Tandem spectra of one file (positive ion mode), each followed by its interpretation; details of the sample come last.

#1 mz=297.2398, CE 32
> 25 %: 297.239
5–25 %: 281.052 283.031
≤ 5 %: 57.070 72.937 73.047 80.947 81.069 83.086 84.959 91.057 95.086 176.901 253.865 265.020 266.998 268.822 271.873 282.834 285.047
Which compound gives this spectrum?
Reads as siloxane background ion. This scan alone may not settle the call. It comes off at 15.6 min.

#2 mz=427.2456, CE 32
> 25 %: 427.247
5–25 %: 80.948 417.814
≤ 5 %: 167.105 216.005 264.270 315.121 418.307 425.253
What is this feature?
Ion formula probably C24H36NaO5+. This scan alone may not settle the call. It comes off at 15.6 min.

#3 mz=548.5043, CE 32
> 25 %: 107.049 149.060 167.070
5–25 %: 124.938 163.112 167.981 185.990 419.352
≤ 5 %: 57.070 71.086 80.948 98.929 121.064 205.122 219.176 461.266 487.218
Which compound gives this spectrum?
Likely Irganox 1076, CCCCCCCCCCCCCCCCCCOC(=O)CCc1cc(C(C)(C)C)c(O)c(C(C)(C)C)c1 or a close isomer (C35H62O3, [M+NH4]+). Likely class: Fatty Acyls. It comes off at 15.6 min.
Peak assignments: 57.070 = C4H9+ | 71.086 = C5H11+ | 107.049 = C7H7O+ | 121.064 = C8H9O+ | 149.060 = C9H9O2+ | 163.112 = C11H15O+ | 167.070 = C9H11O3+ | 205.122 = C13H17O2+ | 419.352 = C27H47O3+
Structure candidates for C35H62O3 [M+NH4]+, most likely first: Irganox 1076, CCCCCCCCCCCCCCCCCCOC(=O)CCc1cc(C(C)(C)C)c(O)c(C(C)(C)C)c1 (81%) | other (19%)

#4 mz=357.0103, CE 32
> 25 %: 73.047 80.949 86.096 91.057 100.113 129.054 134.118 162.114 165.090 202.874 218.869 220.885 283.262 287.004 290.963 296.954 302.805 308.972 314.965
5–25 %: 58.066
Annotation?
Reads as inorganic or metal-containing ion. It comes off at 15.6 min.

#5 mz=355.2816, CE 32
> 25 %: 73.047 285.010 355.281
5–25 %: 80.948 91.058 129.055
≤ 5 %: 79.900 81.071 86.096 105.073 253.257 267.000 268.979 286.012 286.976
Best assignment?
Reads as siloxane background ion. It comes off at 15.6 min.

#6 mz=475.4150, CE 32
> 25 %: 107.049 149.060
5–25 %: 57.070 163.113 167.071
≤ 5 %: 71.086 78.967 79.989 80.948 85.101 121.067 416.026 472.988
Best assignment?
Likely octadecyl 3-(3-tert-butyl-4-hydroxyphenyl)propanoate, CCCCCCCCCCCCCCCCCCOC(=O)CCc1ccc(O)c(C(C)(C)C)c1 or a close isomer (C31H54O3, [M+H]+). Likely class: Fatty Acyls. It comes off at 15.6 min.
Peak assignments: 57.070 = C4H9+ | 71.086 = C5H11+ | 85.101 = C6H13+ | 107.049 = C7H7O+ | 149.060 = C9H9O2+ | 163.113 = C11H15O+ | 167.071 = C9H11O3+
Structure candidates for C31H54O3 [M+H]+, most likely first: octadecyl 3-(3-tert-butyl-4-hydroxyphenyl)propanoate, CCCCCCCCCCCCCCCCCCOC(=O)CCc1ccc(O)c(C(C)(C)C)c1 (71%) | tetradecyl 3-(3,5-ditert-butyl-4-hydroxyphenyl)propanoate, CCCCCCCCCCCCCCOC(=O)CCc1cc(C(C)(C)C)c(O)c(C(C)(C)C)c1 (4%) | other (25%)

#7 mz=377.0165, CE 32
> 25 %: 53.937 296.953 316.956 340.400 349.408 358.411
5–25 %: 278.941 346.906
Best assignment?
Reads as inorganic or metal-containing ion. This scan alone may not settle the call. It comes off at 15.7 min.

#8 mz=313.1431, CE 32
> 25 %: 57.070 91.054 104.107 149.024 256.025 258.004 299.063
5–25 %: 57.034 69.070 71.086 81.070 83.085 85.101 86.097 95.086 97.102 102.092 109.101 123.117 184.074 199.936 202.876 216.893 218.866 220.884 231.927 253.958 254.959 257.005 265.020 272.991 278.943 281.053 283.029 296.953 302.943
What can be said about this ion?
Fragments with one fitting formula: 123.117 C9H15+, 109.101 C8H13+, 104.107 C5H14NO+, 102.092 C5H12NO+, 97.102 C7H13+, 95.086 C7H11+, 91.054 C7H7+, 86.097 C5H12N+, 85.101 C6H13+, 83.085 C6H11+, 81.070 C6H9+, 71.086 C5H11+, 69.070 C5H9+, 57.070 C4H9+, 57.034 C3H5O+. Commonly read as 104.107 (choline), 91.054 (benzyl or tropylium), though other structures fit. The spectrum may be mixed. It comes off at 15.7 min.

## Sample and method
Sample origin: Homo sapiens
Acquired on: Thermo Q Exactive HF-X Orbitrap
Study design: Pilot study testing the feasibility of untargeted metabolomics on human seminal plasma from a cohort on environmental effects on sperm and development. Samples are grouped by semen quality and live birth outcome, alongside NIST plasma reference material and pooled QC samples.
This injection: birth outcome: Not-live birth; material: seminal plasma; clinical group: normal semen quality; seminal quality: NSQ; chromatography: Reversed phase; Acquity UPLC HSS T3 C18 (100 x 2.1mm, 1.8um)
Dataset: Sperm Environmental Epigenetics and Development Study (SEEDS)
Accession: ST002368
